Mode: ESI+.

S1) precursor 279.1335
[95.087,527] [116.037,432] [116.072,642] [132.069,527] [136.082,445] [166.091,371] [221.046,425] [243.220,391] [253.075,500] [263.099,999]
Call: Fragments with one fitting formula: 116.072 C5H10NO2+, 95.087 C7H11+. It comes off at 1.0 min.

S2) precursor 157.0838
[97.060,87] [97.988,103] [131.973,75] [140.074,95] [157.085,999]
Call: Best ion formula, uncertain: C8H13O3+. This scan alone may not settle the call. It comes off at 0.9 min.

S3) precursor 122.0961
[105.026,90] [105.071,999] [C8H9+ (NH3 lost)] [106.027,35] [106.051,36] [106.072,147] [122.096,954] [C8H12N+ (precursor)]
Call: Composition C8H12N+; not identified further. Class: Benzene and substituted derivatives. This scan alone may not settle the call. (p = 0.98). It comes off at 0.9 min.

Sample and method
Source given for the study: environmental samples
Instrument: maXis
Run details: material: soil swab near human cadaver; method: reverse phase C18, positive ESI, maXis II; treatment: cadaver decomposition; setting: semi-arid steppe facility
Project: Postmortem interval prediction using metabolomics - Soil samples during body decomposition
